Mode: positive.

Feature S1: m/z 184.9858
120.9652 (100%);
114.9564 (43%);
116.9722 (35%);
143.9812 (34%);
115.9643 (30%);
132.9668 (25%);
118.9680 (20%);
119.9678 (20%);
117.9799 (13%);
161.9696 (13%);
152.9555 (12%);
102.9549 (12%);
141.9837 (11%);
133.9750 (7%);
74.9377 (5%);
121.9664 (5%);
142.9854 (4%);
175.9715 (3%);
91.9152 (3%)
Reads as inorganic or metal-containing ion. Confidence 0.80. tR 10.9 min.

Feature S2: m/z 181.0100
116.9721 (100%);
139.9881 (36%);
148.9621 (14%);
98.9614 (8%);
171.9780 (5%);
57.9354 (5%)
Reads as inorganic or metal-containing ion. Confidence 0.80. tR 10.9 min.

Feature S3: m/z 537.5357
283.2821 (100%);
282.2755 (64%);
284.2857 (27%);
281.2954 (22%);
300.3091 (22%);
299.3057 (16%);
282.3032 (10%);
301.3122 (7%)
Ion formula C34H69N2O2+; adduct and structure open. This scan alone may not settle the call. Some main peaks are unassigned, so the spectrum may be mixed. tR 10.9 min.

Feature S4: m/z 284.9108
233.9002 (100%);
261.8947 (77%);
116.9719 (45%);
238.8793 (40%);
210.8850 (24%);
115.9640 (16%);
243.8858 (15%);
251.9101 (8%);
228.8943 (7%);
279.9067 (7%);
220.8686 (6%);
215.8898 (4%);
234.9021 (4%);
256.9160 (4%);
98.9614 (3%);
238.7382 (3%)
Reads as inorganic or metal-containing ion. Confidence 0.80. tR 11.0 min.

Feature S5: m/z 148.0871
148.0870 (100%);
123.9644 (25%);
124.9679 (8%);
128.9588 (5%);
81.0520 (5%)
Ion formula C8H10N3+; adduct and structure open. This scan alone may not settle the call. tR 11.0 min.

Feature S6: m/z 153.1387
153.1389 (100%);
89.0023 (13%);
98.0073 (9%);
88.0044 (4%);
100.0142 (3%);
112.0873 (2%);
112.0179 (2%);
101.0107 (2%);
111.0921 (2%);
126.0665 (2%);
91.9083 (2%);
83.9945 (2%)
Ion formula probably C9H17N2+. This scan alone may not settle the call. tR 11.1 min.

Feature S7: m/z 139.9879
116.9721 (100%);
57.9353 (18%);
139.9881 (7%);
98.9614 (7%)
Reads as inorganic or metal-containing ion. Confidence 0.80. tR 11.1 min.

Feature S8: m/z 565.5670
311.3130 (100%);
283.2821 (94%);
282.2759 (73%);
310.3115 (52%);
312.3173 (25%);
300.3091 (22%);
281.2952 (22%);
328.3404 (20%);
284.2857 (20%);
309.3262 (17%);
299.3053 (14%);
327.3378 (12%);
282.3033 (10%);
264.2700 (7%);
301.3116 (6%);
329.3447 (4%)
Ion formula C36H73N2O2+; adduct and structure open. Some main peaks are unassigned, so the spectrum may be mixed. tR 11.2 min.

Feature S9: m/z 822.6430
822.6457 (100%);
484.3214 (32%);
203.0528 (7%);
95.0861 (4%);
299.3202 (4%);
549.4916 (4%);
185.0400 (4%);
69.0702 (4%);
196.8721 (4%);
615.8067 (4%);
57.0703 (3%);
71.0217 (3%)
Ion formula C46H89NNaO9+; adduct and structure open. This scan alone may not settle the call. tR 11.3 min.

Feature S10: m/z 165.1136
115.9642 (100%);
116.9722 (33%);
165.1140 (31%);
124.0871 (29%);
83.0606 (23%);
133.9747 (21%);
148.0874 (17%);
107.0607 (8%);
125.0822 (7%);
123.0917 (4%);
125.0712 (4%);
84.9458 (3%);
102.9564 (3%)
Ion formula probably C8H13N4+. This scan alone may not settle the call. Some main peaks are unassigned, so the spectrum may be mixed. tR 11.4 min.

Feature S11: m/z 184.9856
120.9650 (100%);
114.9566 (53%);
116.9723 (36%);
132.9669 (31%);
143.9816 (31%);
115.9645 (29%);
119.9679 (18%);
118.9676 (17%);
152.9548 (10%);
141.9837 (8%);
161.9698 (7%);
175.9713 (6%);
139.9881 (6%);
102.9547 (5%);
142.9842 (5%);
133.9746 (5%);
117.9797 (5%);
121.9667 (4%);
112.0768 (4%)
Reads as inorganic or metal-containing ion. Confidence 0.80. tR 11.4 min.

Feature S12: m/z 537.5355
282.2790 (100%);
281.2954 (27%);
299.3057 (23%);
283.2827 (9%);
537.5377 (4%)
[M+H]+ of C34H68N2O2; a weak lead is N-[2-(hexadecanoylamino)ethyl]hexadecanamide, CCCCCCCCCCCCCCCC(=O)NCCNC(=O)CCCCCCCCCCCCCCC or something close to it. Likely class: Fatty Acyls. Confidence 0.68. tR 11.4 min.
Structure candidates for C34H68N2O2 [M+H]+, most likely first: N-[2-(hexadecanoylamino)ethyl]hexadecanamide, CCCCCCCCCCCCCCCC(=O)NCCNC(=O)CCCCCCCCCCCCCCC 0.68 | not listed 0.32
Assigned peaks: 281.2954 C18H37N2+ | 282.2790 C18H36NO+ | 299.3057 C18H39N2O+ | 537.5377 C34H69N2O2+ precursor

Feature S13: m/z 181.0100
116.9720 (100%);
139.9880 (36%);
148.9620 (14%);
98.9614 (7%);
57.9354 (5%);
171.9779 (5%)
Reads as inorganic or metal-containing ion. Confidence 0.80. tR 11.4 min.

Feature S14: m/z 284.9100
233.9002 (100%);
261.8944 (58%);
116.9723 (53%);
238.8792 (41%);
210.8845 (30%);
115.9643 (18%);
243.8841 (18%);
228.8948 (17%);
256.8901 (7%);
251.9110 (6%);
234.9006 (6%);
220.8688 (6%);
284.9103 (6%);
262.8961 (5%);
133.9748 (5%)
Reads as inorganic or metal-containing ion. Confidence 0.80. tR 11.5 min.

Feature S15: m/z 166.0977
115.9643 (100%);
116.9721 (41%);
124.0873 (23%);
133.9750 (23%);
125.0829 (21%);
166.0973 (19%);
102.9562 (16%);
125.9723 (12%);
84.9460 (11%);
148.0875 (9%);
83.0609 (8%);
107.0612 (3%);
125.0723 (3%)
Ion formula C8H12N3O+; adduct and structure open. This scan alone may not settle the call. Some main peaks are unassigned, so the spectrum may be mixed. tR 11.5 min.

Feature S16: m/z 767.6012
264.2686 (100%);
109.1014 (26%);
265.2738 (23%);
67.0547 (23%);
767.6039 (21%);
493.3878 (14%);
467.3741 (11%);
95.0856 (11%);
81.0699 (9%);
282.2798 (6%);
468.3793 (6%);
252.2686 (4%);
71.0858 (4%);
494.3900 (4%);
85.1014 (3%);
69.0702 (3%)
Small ions: 109.1014 C8H13+, 95.0856 C7H11+, 81.0699 C6H9+, 67.0547 C5H7+. tR 11.5 min.

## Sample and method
Species: Mus musculus
Mass spectrometer: Q Exactive
Preparation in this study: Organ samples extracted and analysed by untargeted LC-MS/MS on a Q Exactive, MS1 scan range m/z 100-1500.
Material: brain
Sex: female
Study: ABX 3D Mouse Plates 22-28
